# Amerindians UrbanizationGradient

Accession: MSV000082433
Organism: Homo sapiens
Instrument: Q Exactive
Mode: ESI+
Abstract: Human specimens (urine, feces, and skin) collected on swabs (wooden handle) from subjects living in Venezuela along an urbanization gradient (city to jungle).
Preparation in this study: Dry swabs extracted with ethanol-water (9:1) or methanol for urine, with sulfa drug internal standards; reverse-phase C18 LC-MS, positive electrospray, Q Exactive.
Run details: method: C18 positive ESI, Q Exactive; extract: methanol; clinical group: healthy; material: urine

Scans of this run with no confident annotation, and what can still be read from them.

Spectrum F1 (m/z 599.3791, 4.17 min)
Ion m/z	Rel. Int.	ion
81.0701	164	C6H9+
95.0856	216	C7H11+
107.0856	126	C8H11+
109.1013	173	C8H13+
121.1012	144	C9H13+
129.0910	234	C7H13O2+
135.1168	230	C10H15+
141.0182	129	C6H5O4+
147.1170	150	C11H15+
149.1326	299	C11H17+
161.1326	174	C12H17+
163.1482	152	C12H19+
175.1481	149	C13H19+
189.1638	177	C14H21+
203.1796	151	C15H23+
215.1797	221	C16H23+
229.1951	140	C17H25+
255.2106	145	C19H27+
325.2887	266	C24H37+
351.3050	746
369.3156	625	C26H41O+
387.3261	999	C26H43O2+
Identity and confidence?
Ion C32H55O10+, likely [M+H]+ of C32H54O10; structure open. Class: Steroids and steroid derivatives. Confidence 0.80.

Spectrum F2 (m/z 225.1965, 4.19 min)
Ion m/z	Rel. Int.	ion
55.0548	25	C4H7+ loss of C9H18N2O
61.0401	42
69.0702	18	C5H9+ loss of C8H16N2O
81.0701	25	C6H9+ loss of C7H16N2O
83.0857	72	C6H11+ loss of C7H14N2O
84.9598	109
93.0698	17	C7H9+ loss of C6H16N2O
95.0856	25	C7H11+ loss of C6H14N2O
100.1121	424	C6H14N+ loss of C7H11NO
102.9701	17
107.0856	19	C8H11+ loss of C5H14N2O
109.1013	21	C8H13+ loss of C5H12N2O
133.1012	18	C10H13+ loss of C3H12N2O
143.1178	75	C7H15N2O+ loss of C6H10
143.9969	58
151.0391	44
161.9698	17
162.0075	190
180.0181	29
207.1017	17
207.1387	22
225.1964	999	C13H25N2O+ precursor
Which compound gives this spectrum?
Likely Dicyclohexylurea, O=C(NC1CCCCC1)NC1CCCCC1 (C13H24N2O, [M+H]+). Confidence 0.89.
Possible structures for C13H24N2O [M+H]+ (probability): Dicyclohexylurea, O=C(NC1CCCCC1)NC1CCCCC1: 89%; something else: 11%

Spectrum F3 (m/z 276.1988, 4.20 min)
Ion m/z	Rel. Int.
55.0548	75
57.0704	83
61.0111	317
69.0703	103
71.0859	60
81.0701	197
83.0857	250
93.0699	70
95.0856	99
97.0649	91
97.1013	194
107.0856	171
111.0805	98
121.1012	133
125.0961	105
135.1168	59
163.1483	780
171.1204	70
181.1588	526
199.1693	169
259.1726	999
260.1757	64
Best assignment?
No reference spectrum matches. Ranked ion formulas (unconfirmed): C14H30NO2S+, score 0.81. The first would be C14H29NO2S as [M+H]+. If C14H30NO2S+: assigned ions: 259.1726 C14H27O2S+, 199.1693 C12H23O2+, 181.1588 C12H21O+, 171.1204 C10H19S+, 163.1483 C12H19+, 135.1168 C10H15+, 125.0961 C8H13O+, 121.1012 C9H13+, 111.0805 C7H11O+, 107.0856 C8H11+, 97.1013 C7H13+, 97.0649 C6H9O+, 95.0856 C7H11+, 93.0699 C7H9+, 83.0857 C6H11+, 81.0701 C6H9+, 71.0859 C5H11+, 69.0703 C5H9+, 61.0111 C2H5S+, 57.0704 C4H9+, 55.0548 C4H7+. Losses from the precursor: NH3 to 259.1726.

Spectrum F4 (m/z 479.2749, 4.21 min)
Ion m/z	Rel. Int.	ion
81.0701	175	C6H9+
95.0856	247	C7H11+
107.0860	99	C8H11+
109.1013	213	C8H13+
123.0553	487	C6H7N2O+
123.1167	109	C9H15+
133.1012	148	C10H13+
165.1640	494	C12H21+
166.1671	143
189.1638	465	C14H21+
190.1680	123
207.1746	287	C14H23O+
255.0967	157	C11H15N2O5+
285.1866	276
286.1871	113
286.2182	158
302.2131	310	C19H28NO2+ loss of C6H11NO5
330.2062	311	C20H28NO3+ loss of C5H11NO4
347.2341	199	C20H31N2O3+ loss of C5H8O4
418.2576	181	C24H36NO5+ loss of CH3NO2
438.2983	999
439.3013	119
Which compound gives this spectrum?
Ion formula probably C25H39N2O7+. Confidence 0.69.

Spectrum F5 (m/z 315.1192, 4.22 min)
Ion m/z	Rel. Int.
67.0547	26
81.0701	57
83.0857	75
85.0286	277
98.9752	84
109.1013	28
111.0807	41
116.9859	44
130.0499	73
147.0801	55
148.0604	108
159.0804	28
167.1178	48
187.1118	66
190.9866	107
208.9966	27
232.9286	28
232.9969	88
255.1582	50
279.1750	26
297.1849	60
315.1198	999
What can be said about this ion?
Composition C16H20NaO5+; not identified further. This ion alone may not settle the call.

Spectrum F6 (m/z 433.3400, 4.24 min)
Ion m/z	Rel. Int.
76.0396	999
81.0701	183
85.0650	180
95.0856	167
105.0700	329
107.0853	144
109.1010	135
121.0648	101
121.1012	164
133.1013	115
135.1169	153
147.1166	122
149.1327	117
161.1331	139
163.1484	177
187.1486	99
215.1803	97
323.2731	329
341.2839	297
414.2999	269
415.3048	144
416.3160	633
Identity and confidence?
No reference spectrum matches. No confident formula. By mass alone: 163.1484 C12H19+, 161.1331 C12H17+, 149.1327 C11H17+, 147.1166 C11H15+, 135.1169 C10H15+, 133.1013 C10H13+, 121.1012 C9H13+, 121.0648 C8H9O+, 109.1010 C8H13+, 107.0853 C8H11+, 105.0700 C8H9+, 95.0856 C7H11+, 85.0650 C5H9O+, 81.0701 C6H9+, 76.0396 C2H6NO2+.

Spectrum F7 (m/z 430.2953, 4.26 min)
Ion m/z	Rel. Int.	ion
76.0396	540	C2H6NO2+
81.0702	91	C6H9+
95.0855	93	C7H11+
107.0856	116	C8H11+
119.0855	79	C9H11+
121.1014	110	C9H13+
145.1012	98	C11H13+
147.1170	127	C11H15+
158.0814	366	C7H12NO3+
159.1169	135	C12H15+
161.1320	86	C12H17+
199.1482	210	C15H19+
213.1638	209	C16H21+
225.1637	82	C17H21+
227.1794	203	C17H23+
241.1956	108	C18H25+ loss of C8H15NO4
319.2422	245	C24H31+ loss of C2H9NO4
337.2525	686	C24H33O+ loss of C2H7NO3
355.2636	213	C24H35O2+ loss of C2H5NO2
412.2849	999	C26H38NO3+ loss of H2O
413.2877	119
430.2954	377	C26H40NO4+ precursor
Best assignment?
Likely glycohyocholic acid, CC(CCC(=O)NCC(=O)O)C1CCC2C3C(O)C(O)C4CC(O)CCC4(C)C3CCC12C (C26H43NO6, [M+H-2H2O]+). Class: Steroids and steroid derivatives. Confidence 0.85.
Possible structures for C26H43NO6 [M+H-2H2O]+ (probability): glycohyocholic acid, CC(CCC(=O)NCC(=O)O)C1CCC2C3C(O)C(O)C4CC(O)CCC4(C)C3CCC12C: 85%; something else: 15%

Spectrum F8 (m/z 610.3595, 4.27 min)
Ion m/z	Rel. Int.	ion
76.0396	417	C2H6NO2+
81.0702	56	C6H9+
85.0651	59	C5H9O+
95.0856	62	C7H11+
109.1013	40
121.1013	45	C9H13+
135.1170	91	C10H15+
141.0179	47	C6H5O4+
147.1167	47	C11H15+
149.1325	80	C11H17+
158.0815	59	C7H12NO3+
159.1168	57	C12H15+
161.1324	61	C12H17+
163.1479	53	C12H19+
177.1275	64	C12H17O+
189.1640	47	C14H21+
201.1638	41	C15H21+
213.1634	53	C16H21+
323.2731	287	C24H35+
341.2839	280	C24H37O+
416.3162	999	C26H42NO3+ loss of C6H10O7
417.3203	125
Annotation?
Tentatively CC(CCC(=O)NCC(=O)O)C1CCC2C3CCC4CC(OC5OC(C(=O)O)C(O)C(O)C5O)CCC4(C)C3CCC12C or a related isomer (C32H51NO10, [M+H]+). Confidence 0.52.
Possible structures for C32H51NO10 [M+H]+ (probability): CC(CCC(=O)NCC(=O)O)C1CCC2C3CCC4CC(OC5OC(C(=O)O)C(O)C(O)C5O)CCC4(C)C3CCC12C: 33%; CC(CCC(=O)NCC(=O)O)C1CCC2C3CCC4CC(OC(=O)C(O)C(O)C(O)C(O)C=O)CCC4(C)C3CCC12C (in silico): 4%; something else: 63%

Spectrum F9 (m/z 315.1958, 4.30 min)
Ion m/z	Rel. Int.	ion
69.0703	302	C5H9+
79.0545	255	C6H7+
81.0701	269	C6H9+
85.0285	999	C4H5O2+
95.0854	382	C7H11+
98.9754	574
107.0857	221	C8H11+
109.1014	196	C8H13+
116.9856	384
119.0858	219	C9H11+ loss of C11H16O3
121.1010	374	C9H13+ loss of C11H14O3
133.1014	195	C10H13+ loss of C10H14O3
134.9963	197
137.0961	396	C9H13O+ loss of C11H14O2
147.1171	240	C11H15+ loss of C9H12O3
159.0807	315	C11H11O+ loss of C9H16O2
187.1117	196	C13H15O+ loss of C7H12O2
190.9866	738
232.9288	274
232.9969	474
297.1855	346	C20H25O2+ loss of H2O
315.1950	348	C20H27O3+ precursor
Best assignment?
Ion C20H27O3+, likely [M+H]+ of C20H26O3; structure open. Confidence 0.74.
Possible structures for C20H26O3 [M+H]+ (probability): 4-Oxoretinoic acid, CC(C=CC1=C(C)C(=O)CCC1(C)C)=CC=CC(C)=CC(=O)O: 10%; something else: 90%

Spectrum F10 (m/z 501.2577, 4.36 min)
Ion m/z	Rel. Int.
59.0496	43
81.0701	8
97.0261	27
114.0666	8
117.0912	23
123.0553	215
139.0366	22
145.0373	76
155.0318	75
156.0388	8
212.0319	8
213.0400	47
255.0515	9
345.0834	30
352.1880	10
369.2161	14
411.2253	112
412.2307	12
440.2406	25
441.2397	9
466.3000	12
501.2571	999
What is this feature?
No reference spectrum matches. No confident formula. By mass alone: 123.0553 C6H7N2O+, 117.0912 C6H13O2+, 59.0496 C3H7O+.

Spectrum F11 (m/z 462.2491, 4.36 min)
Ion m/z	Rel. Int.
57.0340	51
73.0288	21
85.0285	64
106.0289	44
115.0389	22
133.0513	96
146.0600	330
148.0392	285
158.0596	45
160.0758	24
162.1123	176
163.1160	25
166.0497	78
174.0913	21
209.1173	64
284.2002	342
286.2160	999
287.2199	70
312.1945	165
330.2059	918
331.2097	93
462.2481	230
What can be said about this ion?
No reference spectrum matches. No confident formula. Losses from the precursor: C5H8O4 to 330.2059, C6H8O6 to 286.2160. By mass alone: 85.0285 C4H5O2+, 57.0340 C3H5O+.

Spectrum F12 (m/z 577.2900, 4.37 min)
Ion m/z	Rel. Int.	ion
81.0705	23
107.0104	21
140.0684	21
144.1025	31
152.0320	111	C5H7NNaO3+
166.0838	242	C7H13NNaO2+
186.0192	238
430.2010	24
434.1979	276
518.2183	999	C25H37NNaO7S+ loss of C3H9N
519.2211	88
Which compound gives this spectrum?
Ion formula probably C28H46N2NaO7S+. Confidence 0.57.

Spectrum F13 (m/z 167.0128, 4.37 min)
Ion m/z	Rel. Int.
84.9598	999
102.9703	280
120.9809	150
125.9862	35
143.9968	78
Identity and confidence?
Reads as inorganic or metal-containing ion. Confidence 0.80.

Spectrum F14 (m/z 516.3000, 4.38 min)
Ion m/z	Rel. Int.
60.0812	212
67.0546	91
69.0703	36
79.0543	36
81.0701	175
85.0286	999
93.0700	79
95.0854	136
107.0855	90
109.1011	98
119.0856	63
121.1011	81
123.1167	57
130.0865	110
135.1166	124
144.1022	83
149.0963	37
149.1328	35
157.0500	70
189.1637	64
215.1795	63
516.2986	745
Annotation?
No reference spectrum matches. Ranked ion formulas (unconfirmed): C26H46NO7S+, score 0.44. By mass alone: 144.1022 C7H14NO2+, 135.1166 C10H15+, 130.0865 C6H12NO2+, 123.1167 C9H15+, 121.1011 C9H13+, 119.0856 C9H11+, 109.1011 C8H13+, 107.0855 C8H11+, 95.0854 C7H11+, 93.0700 C7H9+, 85.0286 C4H5O2+, 81.0701 C6H9+, 67.0546 C5H7+, 60.0812 C3H10N+. Possible markers: 85.0286 (the acylcarnitine marker).

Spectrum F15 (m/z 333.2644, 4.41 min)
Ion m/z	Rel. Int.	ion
57.0704	451	C4H9+
67.0547	408	C5H7+
69.0703	241	C5H9+
81.0701	620	C6H9+
85.0649	204	C5H9O+
85.1012	294	C6H13+
88.0758	236
93.0698	198	C7H9+
95.0856	592	C7H11+
107.0855	166	C8H11+
109.1012	520	C8H13+
113.0962	364	C7H13O+
121.1015	258	C9H13+
123.1170	210	C9H15+
127.1116	156	C8H15O+
133.1014	186	C10H13+
135.1165	258	C10H15+ loss of C8H22O5
139.1119	164	C9H15O+ loss of C9H22O4
147.1171	155	C11H15+ loss of C7H22O5
149.1325	173	C11H17+ loss of C7H20O5
187.1331	166	C10H19O3+ loss of C8H18O2
279.2316	999	C18H31O2+ loss of 3 H2O
Identity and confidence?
Ion C18H37O5+, likely [M+H]+ of C18H36O5; structure open. Class: Fatty Acyls. Confidence 0.97.
Possible structures for C18H36O5 [M+H]+ (probability): 9,11,12-trihydroxyoctadecanoic acid, CCCCCCC(O)C(O)CC(O)CCCCCCCC(=O)O: 9%; 10,11,12-trihydroxyoctadecanoic acid, CCCCCCC(O)C(O)C(O)CCCCCCCCC(=O)O: 6%; 9,10,12-trihydroxyoctadecanoic acid, CCCCCCC(O)CC(O)C(O)CCCCCCCC(=O)O: 5%; something else: 80%

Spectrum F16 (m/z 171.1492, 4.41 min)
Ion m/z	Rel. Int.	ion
55.0548	312	C4H7+ loss of C5H12N2O
69.0703	170	C5H9+ loss of C4H10N2O
72.0448	520	C3H6NO+ loss of C6H13N
79.0545	87	C6H7+ loss of C3H12N2O
83.0857	330	C6H11+ loss of C3H8N2O
84.0445	116	C4H6NO+ loss of C5H13N
88.9527	686
89.0711	810	C3H9N2O+ loss of C6H10
97.0649	160	C6H9O+ loss of C3H10N2
97.1013	177	C7H13+ loss of C2H6N2O
100.0756	103	C5H10NO+ loss of C4H9N
105.0336	459
106.9633	188
107.0853	113	C8H11+ loss of CH8N2O
124.9739	113
125.0964	101	C8H13O+ loss of CH6N2
126.0914	116	C7H12NO+ loss of C2H7N
130.0499	155
148.9772	153
150.0076	225
168.0179	124
171.1492	999	C9H19N2O+ precursor
Which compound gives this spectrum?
Ion C9H19N2O+, likely [M+H]+ of C9H18N2O; structure open. Confidence 0.82.

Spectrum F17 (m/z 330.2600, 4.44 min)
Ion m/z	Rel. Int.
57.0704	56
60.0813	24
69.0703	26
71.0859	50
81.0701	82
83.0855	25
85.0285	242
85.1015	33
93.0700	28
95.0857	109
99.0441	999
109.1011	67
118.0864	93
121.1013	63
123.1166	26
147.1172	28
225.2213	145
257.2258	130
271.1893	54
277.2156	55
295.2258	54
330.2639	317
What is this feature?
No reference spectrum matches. No confident formula. By mass alone: 121.1013 C9H13+, 118.0864 C5H12NO2+, 109.1011 C8H13+, 99.0441 C5H7O2+, 95.0857 C7H11+, 85.0285 C4H5O2+, 81.0701 C6H9+, 71.0859 C5H11+, 57.0704 C4H9+. Possible markers: 85.0285 (the acylcarnitine marker).

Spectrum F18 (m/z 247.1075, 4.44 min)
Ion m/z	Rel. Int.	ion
81.0697	36
83.0606	60	C4H7N2+ loss of C9H8O3
84.0446	611	C4H6NO+ loss of C9H9NO2
85.0288	21
91.0543	877	C7H7+ benzyl/tropylium
101.0710	23
102.0549	99	C4H8NO2+ loss of C9H7NO
124.0870	999
129.0659	543	C5H9N2O2+ loss of C8H6O
130.0502	128	C5H8NO3+ loss of C8H7N
130.0652	80	C9H8N+ loss of C4H7NO3
131.0495	47	C9H7O+ loss of C4H8N2O2
136.0758	659	C8H10NO+ loss of C5H5NO2
148.0871	24
229.1013	21
247.1083	27	C13H15N2O3+ precursor
Annotation?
Likely Antineoplaston A10, O=C1CCC(NC(=O)Cc2ccccc2)C(=O)N1 (C13H14N2O3, [M+H]+). Confidence 0.78.
Possible structures (probability): Antineoplaston A10, O=C1CCC(NC(=O)Cc2ccccc2)C(=O)N1 as [M+H]+: 78%; Phenylacetylglutamine, NC(=O)CCC(NC(=O)Cc1ccccc1)C(=O)O as [M+H-H2O]+: 14%; something else: 8%

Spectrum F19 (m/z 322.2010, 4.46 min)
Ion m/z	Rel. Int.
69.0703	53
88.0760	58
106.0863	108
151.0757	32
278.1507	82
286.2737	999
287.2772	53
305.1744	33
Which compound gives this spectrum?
Ion formula probably C18H28NO4+. Much of the strong signal is not assigned to this ion.

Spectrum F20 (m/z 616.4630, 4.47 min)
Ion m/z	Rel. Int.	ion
57.0340	72	C3H5O+
59.0497	999	C3H7O+
99.0805	26
101.0961	20
115.0753	46	C6H11O2+
117.0910	389	C6H13O2+
175.1329	146	C9H19O3+
233.1752	49	C12H25O4+
447.3478	31
Best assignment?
Likely PPG (10), CC(O)COC(C)COC(C)COC(C)COC(C)COC(C)COC(C)COC(C)COC(C)COC(C)CO (C30H62O11, [M+NH4]+). Class: Organooxygen compounds. Confidence 0.81.
Possible structures for C30H62O11 [M+NH4]+ (probability): PPG (10), CC(O)COC(C)COC(C)COC(C)COC(C)COC(C)COC(C)COC(C)COC(C)COC(C)CO: 81%; CC(O)COC(C)COC(C)COC(C)COC(C)COCC(C)OCC(C)OCC(C)OCC(C)OCC(C)O: 6%; something else: 13%

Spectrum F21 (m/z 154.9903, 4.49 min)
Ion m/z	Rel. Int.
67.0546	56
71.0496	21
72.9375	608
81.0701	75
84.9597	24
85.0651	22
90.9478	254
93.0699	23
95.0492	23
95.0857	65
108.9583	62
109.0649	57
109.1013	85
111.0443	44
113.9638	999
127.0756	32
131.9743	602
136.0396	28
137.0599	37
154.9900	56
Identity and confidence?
Reads as inorganic or metal-containing ion. Confidence 0.80.

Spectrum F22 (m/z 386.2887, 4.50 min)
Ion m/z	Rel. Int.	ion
60.0813	112	C3H10N+
67.0547	98	C5H7+
69.0703	32
76.0217	42
81.0702	119	C6H9+
83.0858	141	C6H11+
85.0287	117	C4H5O2+
95.0856	387	C7H11+
97.1014	51	C7H13+
105.0700	999	C8H9+
109.1013	369	C8H13+
118.0321	46
121.0646	32
121.1010	34
122.0271	304
123.1170	90	C9H15+
146.0271	32
164.0375	99
165.1641	112	C12H21+
183.1745	152	C12H23O+
205.1591	75	C14H21O+ loss of C7H19NO4
386.2904	697	C21H40NO5+ precursor
Which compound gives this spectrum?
A weak lead: CAR 14:1;O, C21H39NO5, [M+H]+. Confidence 0.51.
